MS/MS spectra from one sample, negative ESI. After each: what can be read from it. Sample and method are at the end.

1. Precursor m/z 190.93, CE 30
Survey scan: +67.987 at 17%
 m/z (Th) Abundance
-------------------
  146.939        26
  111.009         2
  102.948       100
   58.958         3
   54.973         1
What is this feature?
Reads as inorganic or metal-containing ion. Estimated probability 0.80. Observed at 15.5 min.

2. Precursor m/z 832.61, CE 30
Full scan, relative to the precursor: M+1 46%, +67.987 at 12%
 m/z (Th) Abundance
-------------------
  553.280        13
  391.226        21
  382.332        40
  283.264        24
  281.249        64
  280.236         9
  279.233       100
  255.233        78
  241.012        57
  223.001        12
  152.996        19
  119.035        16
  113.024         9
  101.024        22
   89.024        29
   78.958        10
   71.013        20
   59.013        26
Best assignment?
Small ions: 119.035 C4H7O4-, 113.024 C5H5O3-, 101.024 C4H5O3-, 89.024 C3H5O3-. Formula: undetermined. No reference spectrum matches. Observed at 15.5 min.

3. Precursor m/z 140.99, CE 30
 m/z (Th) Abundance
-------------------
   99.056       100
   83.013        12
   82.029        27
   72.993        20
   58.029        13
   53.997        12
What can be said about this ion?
Small ions: 72.993 C2HO3-. Formula: undetermined. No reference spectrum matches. Observed at 15.6 min.

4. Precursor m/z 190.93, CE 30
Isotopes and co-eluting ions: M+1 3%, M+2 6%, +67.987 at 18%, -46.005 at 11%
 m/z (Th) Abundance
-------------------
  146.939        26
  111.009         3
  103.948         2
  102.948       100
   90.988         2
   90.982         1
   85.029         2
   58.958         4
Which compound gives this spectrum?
Reads as inorganic or metal-containing ion. Estimated probability 0.80. Observed at 15.6 min.

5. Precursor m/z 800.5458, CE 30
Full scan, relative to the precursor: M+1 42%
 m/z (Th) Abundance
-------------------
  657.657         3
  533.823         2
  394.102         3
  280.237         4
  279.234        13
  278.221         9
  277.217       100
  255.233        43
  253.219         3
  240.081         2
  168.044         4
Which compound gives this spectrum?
Formula: undetermined. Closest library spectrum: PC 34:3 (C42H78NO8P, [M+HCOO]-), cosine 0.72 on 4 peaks; too weak to name it. Observed at 15.6 min.

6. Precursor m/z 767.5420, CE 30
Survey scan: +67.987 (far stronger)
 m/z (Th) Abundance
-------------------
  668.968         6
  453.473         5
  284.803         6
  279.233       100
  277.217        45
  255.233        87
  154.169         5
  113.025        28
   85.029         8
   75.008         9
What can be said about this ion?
Small ions: 113.025 C5H5O3-, 85.029 C4H5O2-. Formula: undetermined. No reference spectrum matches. Observed at 15.7 min.

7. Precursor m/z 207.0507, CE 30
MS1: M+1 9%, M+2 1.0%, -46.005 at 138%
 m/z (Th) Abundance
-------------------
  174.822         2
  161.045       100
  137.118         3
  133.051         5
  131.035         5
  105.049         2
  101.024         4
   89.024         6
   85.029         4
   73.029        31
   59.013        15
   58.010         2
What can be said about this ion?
Small ions: 161.045 C6H9O5-, 131.035 C5H7O4-, 89.024 C3H5O3-. Formula: undetermined. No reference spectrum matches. Observed at 15.7 min.

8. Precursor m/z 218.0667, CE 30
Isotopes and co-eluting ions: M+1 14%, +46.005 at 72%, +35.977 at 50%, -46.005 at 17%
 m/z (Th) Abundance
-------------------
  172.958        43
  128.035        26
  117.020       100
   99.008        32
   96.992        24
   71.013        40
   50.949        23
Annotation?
Small ions: 128.035 C5H6NO3-, 117.020 C4H5O4-, 99.008 C4H3O3-, 71.013 C3H3O2-. Formula: undetermined. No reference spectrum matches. Observed at 15.8 min.

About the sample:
Sample origin: Zea mays
Instrument: Thermo Q Exactive Orbitrap
Study design: Maize plants were grown under different temperature regimes (normal, hot day, hot day and hot night). Developing kernels were sampled at several days after pollination.
Material: Maize kernel
Method: negative mode
Time: 16 days after pollination
Treatment: control temperature (normal day / normal night)
Sample: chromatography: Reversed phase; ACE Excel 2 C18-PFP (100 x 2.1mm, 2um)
Data set: 2014 Biotron Experiment Metabolites
